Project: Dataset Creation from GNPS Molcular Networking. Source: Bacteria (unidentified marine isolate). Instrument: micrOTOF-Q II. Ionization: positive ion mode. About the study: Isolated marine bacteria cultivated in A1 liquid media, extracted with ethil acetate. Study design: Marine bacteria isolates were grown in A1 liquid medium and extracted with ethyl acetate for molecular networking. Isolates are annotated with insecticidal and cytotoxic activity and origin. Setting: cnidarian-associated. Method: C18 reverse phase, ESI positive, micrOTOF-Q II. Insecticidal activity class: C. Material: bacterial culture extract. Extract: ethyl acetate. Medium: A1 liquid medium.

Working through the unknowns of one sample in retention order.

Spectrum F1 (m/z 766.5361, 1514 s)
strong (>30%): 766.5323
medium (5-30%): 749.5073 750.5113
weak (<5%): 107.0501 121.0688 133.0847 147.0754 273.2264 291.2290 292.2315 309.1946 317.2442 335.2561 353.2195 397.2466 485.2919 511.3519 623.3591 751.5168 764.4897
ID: Likely formula C39H72O13 ([M+NH4]+, ion C39H76NO13+).
Candidates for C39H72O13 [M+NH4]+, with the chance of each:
  48% CCCCCCCCCc1ccc(OCCOCCOCCOCCOCCOCCOCCOCCOCCOCCOCCOCCO)cc1
  6% CCCCC(CCCC)c1ccc(OCCOCCOCCOCCOCCOCCOCCOCCOCCOCCOCCOCCO)cc1
  4% CCCCCCC(C)(C)c1ccc(OCCOCCOCCOCCOCCOCCOCCOCCOCCOCCOCCOCCO)cc1
  42% other
Assigned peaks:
  133.0847 = C6H13O3+
  291.2290 = C19H31O2+
  335.2561 = C21H35O3+
  397.2466 = C29H33O+
  623.3591 = C30H55O13+
  749.5073 = C39H73O13+ (NH3 lost)
  766.5323 = C39H76NO13+ (precursor)

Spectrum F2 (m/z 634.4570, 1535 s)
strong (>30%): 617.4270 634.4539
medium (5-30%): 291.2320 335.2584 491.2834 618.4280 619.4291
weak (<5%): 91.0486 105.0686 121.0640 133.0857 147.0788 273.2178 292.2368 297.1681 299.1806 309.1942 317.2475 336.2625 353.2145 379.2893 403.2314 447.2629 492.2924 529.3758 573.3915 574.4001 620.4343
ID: Tentatively Nonoxynol-9, CCCCCCCCCc1ccc(OCCOCCOCCOCCOCCOCCOCCOCCOCCO)cc1 (C33H60O10, [M+NH4]+).
Candidates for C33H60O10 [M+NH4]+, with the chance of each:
  53% Nonoxynol-9, CCCCCCCCCc1ccc(OCCOCCOCCOCCOCCOCCOCCOCCOCCO)cc1
  8% CCC(C)CCC(CC)c1ccc(OCCOCCOCCOCCOCCOCCOCCOCCOCCO)cc1
  7% CCC(C)CC(C)(CC)c1ccc(OCCOCCOCCOCCOCCOCCOCCOCCOCCO)cc1
  3% CCCCCCC(C)(C)c1ccc(OCCOCCOCCOCCOCCOCCOCCOCCOCCO)cc1
  29% other
Assigned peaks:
  121.0640 = C8H9O+
  133.0857 = C6H13O3+
  291.2320 = C19H31O2+
  335.2584 = C21H35O3+
  491.2834 = C24H43O10+
  573.3915 = C31H57O9+ (C2H7NO lost)
  617.4270 = C33H61O10+ (NH3 lost)
  634.4539 = C33H64NO10+ (precursor)

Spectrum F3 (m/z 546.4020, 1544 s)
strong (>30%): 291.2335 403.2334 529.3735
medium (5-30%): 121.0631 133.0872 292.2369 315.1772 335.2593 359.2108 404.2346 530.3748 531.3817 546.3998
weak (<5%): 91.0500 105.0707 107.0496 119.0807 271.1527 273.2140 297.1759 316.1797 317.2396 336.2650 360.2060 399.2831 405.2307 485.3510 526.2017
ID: Likely formula C29H52O8 ([M+NH4]+, ion C29H56NO8+). Likely class: Benzene and substituted derivatives.
Candidates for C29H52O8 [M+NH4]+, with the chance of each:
  8% CCCCCCC(C)(C)c1ccc(OCCOCCOCCOCCOCCOCCOCCO)cc1
  5% CCCCCCCCCc1ccc(OCCOCCOCCOCCOCCOCCOCCO)cc1
  87% other
Assigned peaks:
  121.0631 = C8H9O+
  291.2335 = C19H31O2+
  315.1772 = C16H27O6+
  403.2334 = C20H35O8+
  529.3735 = C29H53O8+ (NH3 lost)
  546.3998 = C29H56NO8+ (precursor)

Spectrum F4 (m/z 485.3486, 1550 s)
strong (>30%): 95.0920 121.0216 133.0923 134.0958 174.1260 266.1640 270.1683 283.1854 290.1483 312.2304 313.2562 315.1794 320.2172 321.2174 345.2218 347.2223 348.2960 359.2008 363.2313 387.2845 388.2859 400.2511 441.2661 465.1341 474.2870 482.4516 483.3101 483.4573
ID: The ion is C27H49O7+. This ion alone may not settle the call. Some main peaks are unassigned, so the spectrum may be mixed.

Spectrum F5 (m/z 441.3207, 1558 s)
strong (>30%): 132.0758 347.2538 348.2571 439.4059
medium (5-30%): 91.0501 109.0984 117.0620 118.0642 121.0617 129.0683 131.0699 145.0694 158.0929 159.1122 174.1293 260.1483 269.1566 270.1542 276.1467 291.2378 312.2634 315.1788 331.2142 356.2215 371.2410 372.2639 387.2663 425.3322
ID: Ion formula probably C25H45O6+. This ion alone may not settle the call.

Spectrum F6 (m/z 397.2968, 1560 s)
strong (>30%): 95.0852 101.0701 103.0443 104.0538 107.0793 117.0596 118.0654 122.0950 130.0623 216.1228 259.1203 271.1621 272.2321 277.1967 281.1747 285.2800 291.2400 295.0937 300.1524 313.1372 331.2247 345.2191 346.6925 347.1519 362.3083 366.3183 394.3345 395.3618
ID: Ion formula probably C23H41O5+. This ion alone may not settle the call.

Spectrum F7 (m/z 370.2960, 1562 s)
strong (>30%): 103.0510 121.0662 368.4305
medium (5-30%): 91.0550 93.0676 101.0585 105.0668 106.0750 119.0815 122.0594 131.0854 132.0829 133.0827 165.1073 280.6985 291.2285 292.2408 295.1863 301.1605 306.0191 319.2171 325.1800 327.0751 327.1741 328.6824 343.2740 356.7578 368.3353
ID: Ion formula probably C21H40NO4+.

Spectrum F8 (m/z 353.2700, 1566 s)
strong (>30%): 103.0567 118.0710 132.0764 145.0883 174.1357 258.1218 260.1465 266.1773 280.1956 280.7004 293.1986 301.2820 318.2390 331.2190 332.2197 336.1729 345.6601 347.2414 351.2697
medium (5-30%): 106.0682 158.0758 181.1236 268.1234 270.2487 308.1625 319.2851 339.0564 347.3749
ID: Ion formula probably C21H37O4+. This ion alone may not settle the call. Some main peaks are unassigned, so the spectrum may be mixed.

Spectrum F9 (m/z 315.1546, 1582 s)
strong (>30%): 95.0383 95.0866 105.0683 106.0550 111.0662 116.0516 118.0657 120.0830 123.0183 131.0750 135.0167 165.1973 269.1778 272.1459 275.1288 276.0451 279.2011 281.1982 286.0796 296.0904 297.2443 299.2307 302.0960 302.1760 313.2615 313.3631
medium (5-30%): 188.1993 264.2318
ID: Ion formula probably C17H24NaO4+. This ion alone may not settle the call. Some main peaks are unassigned, so the spectrum may be mixed.

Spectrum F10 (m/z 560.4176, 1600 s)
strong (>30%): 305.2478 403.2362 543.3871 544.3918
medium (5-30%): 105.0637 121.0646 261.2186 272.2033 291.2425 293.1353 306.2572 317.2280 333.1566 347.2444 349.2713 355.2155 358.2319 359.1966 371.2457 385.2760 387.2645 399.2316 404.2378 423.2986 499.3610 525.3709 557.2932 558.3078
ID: Likely formula C30H54O8 ([M+NH4]+, ion C30H58NO8+). This scan alone may not settle the call.
Assigned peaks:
  121.0646 = C8H9O+
  261.2186 = C18H29O+
  293.1353 = C16H21O5+
  305.2478 = C20H33O2+
  317.2280 = C17H33O5+
  333.1566 = C15H25O8+
  347.2444 = C18H35O6+
  499.3610 = C28H51O7+ (C2H7NO lost)
  525.3709 = C30H53O7+ (H2O + NH3 lost)
  543.3871 = C30H55O8+ (NH3 lost)

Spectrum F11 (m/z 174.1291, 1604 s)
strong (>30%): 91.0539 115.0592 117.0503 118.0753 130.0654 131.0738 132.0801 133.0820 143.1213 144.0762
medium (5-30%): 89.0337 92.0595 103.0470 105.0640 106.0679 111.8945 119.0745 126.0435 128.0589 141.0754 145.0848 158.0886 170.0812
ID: Ion formula probably C12H16N+. Some main peaks are unassigned, so the spectrum may be mixed.

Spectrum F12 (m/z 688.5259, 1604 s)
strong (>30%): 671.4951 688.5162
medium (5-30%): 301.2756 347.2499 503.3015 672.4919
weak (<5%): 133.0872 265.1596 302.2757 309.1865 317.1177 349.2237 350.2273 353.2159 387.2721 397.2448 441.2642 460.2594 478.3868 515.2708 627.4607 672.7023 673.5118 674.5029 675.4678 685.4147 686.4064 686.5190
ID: Ion formula probably C34H74NO12+. This scan alone may not settle the call.
Assigned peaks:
  353.2159 = C16H33O8+
  503.3015 = C22H47O12+
  627.4607 = C32H67O11+ (C2H7NO lost)
  671.4951 = C34H71O12+ (NH3 lost)
  672.4919 = C33H70NO12+ (CH4 lost)
  688.5162 = C34H74NO12+ (precursor)

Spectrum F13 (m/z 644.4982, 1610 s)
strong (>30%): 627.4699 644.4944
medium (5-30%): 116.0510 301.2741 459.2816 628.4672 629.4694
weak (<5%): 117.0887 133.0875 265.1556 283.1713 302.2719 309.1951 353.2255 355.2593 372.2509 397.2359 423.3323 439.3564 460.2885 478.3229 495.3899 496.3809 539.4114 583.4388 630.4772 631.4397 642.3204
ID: Ion formula probably C32H70NO11+.
Assigned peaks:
  301.2741 = C18H37O3+
  459.2816 = C20H43O11+
  583.4388 = C30H63O10+ (C2H7NO lost)
  627.4699 = C32H67O11+ (NH3 lost)
  628.4672 = C31H66NO11+ (CH4 lost)
  644.4944 = C32H70NO11+ (precursor)

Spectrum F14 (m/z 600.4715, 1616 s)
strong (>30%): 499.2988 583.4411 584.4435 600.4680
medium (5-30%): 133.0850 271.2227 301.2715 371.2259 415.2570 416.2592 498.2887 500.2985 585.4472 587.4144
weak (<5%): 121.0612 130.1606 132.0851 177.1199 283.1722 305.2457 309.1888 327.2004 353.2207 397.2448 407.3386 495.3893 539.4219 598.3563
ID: Ion formula probably C30H66NO10+. This scan alone may not settle the call.

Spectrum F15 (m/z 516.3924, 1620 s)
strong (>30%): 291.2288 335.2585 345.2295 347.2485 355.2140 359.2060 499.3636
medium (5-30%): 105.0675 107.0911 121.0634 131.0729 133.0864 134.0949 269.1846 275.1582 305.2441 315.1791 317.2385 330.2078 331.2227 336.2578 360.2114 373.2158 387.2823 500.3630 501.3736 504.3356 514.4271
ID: Likely formula C28H50O7 ([M+NH4]+, ion C28H54NO7+).
